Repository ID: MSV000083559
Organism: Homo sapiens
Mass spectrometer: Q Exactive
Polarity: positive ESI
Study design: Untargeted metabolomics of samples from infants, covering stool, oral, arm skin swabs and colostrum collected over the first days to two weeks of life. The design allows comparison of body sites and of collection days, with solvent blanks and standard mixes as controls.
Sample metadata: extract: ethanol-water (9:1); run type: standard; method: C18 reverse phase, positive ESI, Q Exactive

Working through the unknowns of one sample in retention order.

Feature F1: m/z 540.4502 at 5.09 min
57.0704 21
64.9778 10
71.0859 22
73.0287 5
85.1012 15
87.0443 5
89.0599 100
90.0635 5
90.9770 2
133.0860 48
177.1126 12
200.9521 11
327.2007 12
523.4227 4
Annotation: Tentatively CCCCCCCCCCCCCCOCCOCCOCCOCCOCCOCCOCCO or a related isomer (C28H58O8, [M+NH4]+). Likely class: Organooxygen compounds.
Chance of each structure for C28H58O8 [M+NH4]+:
CCCCCCCCCCCCCCOCCOCCOCCOCCOCCOCCOCCO 0.62
none of these 0.38
Peaks:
m/z 57.0704 C4H9+
m/z 71.0859 C5H11+
m/z 73.0287 C3H5O2+
m/z 85.1012 C6H13+
m/z 87.0443 C4H7O2+
m/z 327.2007 C14H31O8+
m/z 523.4227 C28H59O8+ (NH3 lost)

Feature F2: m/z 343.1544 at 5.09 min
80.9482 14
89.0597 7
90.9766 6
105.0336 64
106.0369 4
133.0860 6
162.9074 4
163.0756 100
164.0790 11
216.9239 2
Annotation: Tentatively Di(propylene glycol) dibenzoate, CC(COCC(C)OC(=O)c1ccccc1)OC(=O)c1ccccc1 (C20H22O5, [M+H]+). Likely class: Benzene and substituted derivatives.
Chance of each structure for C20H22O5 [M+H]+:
Di(propylene glycol) dibenzoate, CC(COCC(C)OC(=O)c1ccccc1)OC(=O)c1ccccc1 0.60
2-(2-benzoyloxypropoxy)propyl benzoate, CC(COC(=O)c1ccccc1)OCC(C)OC(=O)c1ccccc1 0.11
3-(3-benzoyloxypropoxy)propyl benzoate, O=C(OCCCOCCCOC(=O)c1ccccc1)c1ccccc1 0.10
2-(1-benzoyloxypropan-2-yloxy)propyl benzoate, CC(COC(=O)c1ccccc1)OC(C)COC(=O)c1ccccc1 0.09
none of these 0.10
Peaks:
m/z 105.0336 C7H5O+
m/z 163.0756 C10H11O2+

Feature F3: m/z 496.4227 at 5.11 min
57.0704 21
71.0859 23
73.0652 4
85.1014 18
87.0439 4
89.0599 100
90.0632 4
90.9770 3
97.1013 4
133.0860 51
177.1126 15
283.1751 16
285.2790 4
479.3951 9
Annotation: Tentatively 3,6,9,12,15,18-Hexaoxadotriacontan-1-ol, CCCCCCCCCCCCCCOCCOCCOCCOCCOCCOCCO or a related isomer (C26H54O7, [M+NH4]+). Likely class: Organooxygen compounds.
Chance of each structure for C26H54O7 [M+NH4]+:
3,6,9,12,15,18-Hexaoxadotriacontan-1-ol, CCCCCCCCCCCCCCOCCOCCOCCOCCOCCOCCO 0.58
none of these 0.42
Peaks:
m/z 57.0704 C4H9+
m/z 71.0859 C5H11+
m/z 73.0652 C4H9O+
m/z 85.1014 C6H13+
m/z 97.1013 C7H13+
m/z 283.1751 C12H27O7+
m/z 479.3951 C26H55O7+ (NH3 lost)

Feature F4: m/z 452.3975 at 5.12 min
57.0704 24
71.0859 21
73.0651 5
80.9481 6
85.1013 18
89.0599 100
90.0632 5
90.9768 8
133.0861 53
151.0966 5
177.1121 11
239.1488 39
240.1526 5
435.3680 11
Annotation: Tentatively CCCCCCCCCCCCCCOCCOCCOCCOCCOCCO or a related isomer (C24H50O6, [M+NH4]+). Likely class: Organooxygen compounds.
Chance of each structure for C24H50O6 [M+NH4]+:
CCCCCCCCCCCCCCOCCOCCOCCOCCOCCO 0.55
none of these 0.45
Peaks:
m/z 57.0704 C4H9+
m/z 71.0859 C5H11+
m/z 73.0651 C4H9O+
m/z 85.1013 C6H13+
m/z 151.0966 C6H15O4+
m/z 239.1488 C10H23O6+
m/z 435.3680 C24H51O6+ (NH3 lost)

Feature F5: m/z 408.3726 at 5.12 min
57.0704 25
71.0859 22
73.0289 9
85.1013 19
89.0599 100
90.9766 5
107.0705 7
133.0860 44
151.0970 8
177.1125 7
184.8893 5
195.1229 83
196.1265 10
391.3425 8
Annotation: Low-mass fragments fit 107.0705 C4H11O3+, 89.0599 C4H9O2+, 85.1013 C6H13+, 73.0289 C3H5O2+, 71.0859 C5H11+, 57.0704 C4H9+. Often a marker: 89.0599 (polyethylene glycol unit); isomers are possible.

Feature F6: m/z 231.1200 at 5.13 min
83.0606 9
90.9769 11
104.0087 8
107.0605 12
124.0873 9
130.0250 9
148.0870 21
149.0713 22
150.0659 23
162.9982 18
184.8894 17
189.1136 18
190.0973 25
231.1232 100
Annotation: Low-mass fragments fit 107.0605 C6H7N2+, 83.0606 C4H7N2+.

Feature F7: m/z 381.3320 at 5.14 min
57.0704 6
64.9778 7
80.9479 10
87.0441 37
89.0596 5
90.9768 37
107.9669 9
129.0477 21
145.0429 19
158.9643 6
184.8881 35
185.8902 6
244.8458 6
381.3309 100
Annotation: Ion formula probably C19H45N2O5+. This ion alone may not settle the call.

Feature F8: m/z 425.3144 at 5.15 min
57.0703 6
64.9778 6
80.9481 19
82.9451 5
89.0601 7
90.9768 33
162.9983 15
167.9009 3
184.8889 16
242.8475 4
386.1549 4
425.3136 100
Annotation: Composition C25H42N2NaO2+; not identified further. This ion alone may not settle the call.
